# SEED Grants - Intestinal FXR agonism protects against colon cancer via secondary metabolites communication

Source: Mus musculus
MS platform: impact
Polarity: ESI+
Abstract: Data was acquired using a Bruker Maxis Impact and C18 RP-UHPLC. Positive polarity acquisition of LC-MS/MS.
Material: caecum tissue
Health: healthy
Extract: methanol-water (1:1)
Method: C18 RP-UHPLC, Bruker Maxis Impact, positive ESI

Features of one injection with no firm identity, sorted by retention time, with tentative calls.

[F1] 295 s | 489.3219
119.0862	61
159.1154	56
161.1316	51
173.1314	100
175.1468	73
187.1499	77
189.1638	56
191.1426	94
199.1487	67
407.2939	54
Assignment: Likely formula C29H44O6 ([M+H]+, ion C29H45O6+). Estimated probability 0.86.
Assigned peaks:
- 119.0862 = C9H11+
- 161.1316 = C12H17+
- 173.1314 = C13H17+
- 175.1468 = C13H19+
- 189.1638 = C14H21+
- 191.1426 = C13H19O+
- 407.2939 = C28H39O2+ (loss of CH6O4)
Chance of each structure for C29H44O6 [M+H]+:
- 15% CC1(C)CCC2(C(=O)O)CCC3=C(CCC4C3(C)CCC3C4(C)CC(O)C(O)C3(C)C(=O)O)C2C1
- 85% none of these

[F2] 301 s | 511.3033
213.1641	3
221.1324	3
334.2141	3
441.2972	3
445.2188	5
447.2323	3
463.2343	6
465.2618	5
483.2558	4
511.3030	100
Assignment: Tentative composition C29H44NaO6+. This scan alone may not settle the call.

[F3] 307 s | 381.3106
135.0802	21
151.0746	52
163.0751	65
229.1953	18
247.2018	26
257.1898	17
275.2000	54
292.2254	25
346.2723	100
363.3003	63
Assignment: Tentative composition C22H41N2O3+. Estimated probability 0.55.
Assigned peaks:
- 135.0802 = C9H11O+
- 151.0746 = C9H11O2+
- 163.0751 = C10H11O2+
- 247.2018 = C12H27N2O3+
- 292.2254 = C18H30NO2+ (loss of C4H11NO)
- 346.2723 = C22H36NO2+ (loss of H2O + NH3)
- 363.3003 = C22H39N2O2+ (loss of H2O)

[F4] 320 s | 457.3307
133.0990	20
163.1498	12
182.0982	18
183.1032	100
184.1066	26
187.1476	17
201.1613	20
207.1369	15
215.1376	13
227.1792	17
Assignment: Tentative composition C29H45O4+.

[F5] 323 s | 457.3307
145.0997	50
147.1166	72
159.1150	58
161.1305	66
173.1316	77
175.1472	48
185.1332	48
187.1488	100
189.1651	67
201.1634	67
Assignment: Likely formula C29H44O4 ([M+H]+, ion C29H45O4+).

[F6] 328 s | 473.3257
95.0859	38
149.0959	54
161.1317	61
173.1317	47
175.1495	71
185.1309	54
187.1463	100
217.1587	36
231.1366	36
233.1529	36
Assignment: The ion is C29H45O5+. This scan alone may not settle the call.

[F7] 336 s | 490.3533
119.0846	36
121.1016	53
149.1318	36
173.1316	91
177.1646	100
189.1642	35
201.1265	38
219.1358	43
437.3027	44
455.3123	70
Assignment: Tentative composition C29H48NO5+. Estimated probability 0.52.
Assigned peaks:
- 119.0846 = C9H11+
- 121.1016 = C9H13+
- 149.1318 = C11H17+
- 173.1316 = C13H17+
- 189.1642 = C14H21+
- 201.1265 = C14H17O+
- 437.3027 = C29H41O3+ (loss of 2 H2O + NH3)
- 455.3123 = C29H43O4+ (loss of H2O + NH3)

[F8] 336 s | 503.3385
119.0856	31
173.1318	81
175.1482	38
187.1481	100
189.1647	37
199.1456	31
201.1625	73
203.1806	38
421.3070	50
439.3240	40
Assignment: Likely formula C30H46O6 ([M+H]+, ion C30H47O6+). This scan alone may not settle the call. Estimated probability 0.78.
Assigned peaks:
- 119.0856 = C9H11+
- 173.1318 = C13H17+
- 175.1482 = C13H19+
- 187.1481 = C14H19+
- 201.1625 = C15H21+
- 421.3070 = C29H41O2+ (loss of CH6O4)

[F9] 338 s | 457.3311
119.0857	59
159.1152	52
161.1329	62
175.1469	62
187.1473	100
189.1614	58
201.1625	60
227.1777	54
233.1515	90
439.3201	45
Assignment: The ion is C29H45O4+. This scan alone may not settle the call. Estimated probability 0.92.
Assigned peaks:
- 119.0857 = C9H11+
- 161.1329 = C12H17+
- 175.1469 = C13H19+
- 187.1473 = C14H19+
- 201.1625 = C15H21+
- 439.3201 = C29H43O3+ (loss of H2O)

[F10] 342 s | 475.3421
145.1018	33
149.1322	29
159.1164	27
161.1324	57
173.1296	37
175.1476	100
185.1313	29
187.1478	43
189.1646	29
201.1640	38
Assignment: Likely formula C29H46O5 ([M+H]+, ion C29H47O5+). Class: Prenol lipids. Estimated probability 0.90.
Assigned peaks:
- 145.1018 = C11H13+
- 149.1322 = C11H17+
- 159.1164 = C12H15+
- 161.1324 = C12H17+
- 175.1476 = C13H19+
- 185.1313 = C14H17+
- 187.1478 = C14H19+
- 201.1640 = C15H21+

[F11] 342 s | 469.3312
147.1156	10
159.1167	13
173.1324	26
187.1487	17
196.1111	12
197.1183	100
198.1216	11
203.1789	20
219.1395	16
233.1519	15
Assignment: The ion is C30H45O4+. This ion alone may not settle the call.

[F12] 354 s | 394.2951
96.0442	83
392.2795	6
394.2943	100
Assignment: Tentative composition C23H40NO4+. Estimated probability 0.79.
Assigned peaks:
- 96.0442 = C5H6NO+
- 394.2943 = C23H40NO4+ precursor

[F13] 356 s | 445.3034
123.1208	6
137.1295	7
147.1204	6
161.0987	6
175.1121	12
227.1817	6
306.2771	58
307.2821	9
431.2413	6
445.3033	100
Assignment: No confident formula. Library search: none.

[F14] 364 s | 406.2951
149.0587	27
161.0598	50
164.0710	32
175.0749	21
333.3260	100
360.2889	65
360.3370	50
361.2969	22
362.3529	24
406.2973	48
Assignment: The ion is C24H40NO4+. This scan alone may not settle the call. Estimated probability 0.92.
Assigned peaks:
- 149.0587 = C9H9O2+
- 161.0598 = C10H9O2+
- 164.0710 = C9H10NO2+
- 175.0749 = C11H11O2+
- 360.2889 = C23H38NO2+ (loss of CH2O2)
- 361.2969 = C23H39NO2+•
- 406.2973 = C24H40NO4+ precursor

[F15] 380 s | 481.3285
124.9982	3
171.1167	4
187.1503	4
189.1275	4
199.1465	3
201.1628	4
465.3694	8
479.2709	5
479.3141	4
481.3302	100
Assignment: The ion is C29H46NaO4+. This ion alone may not settle the call.
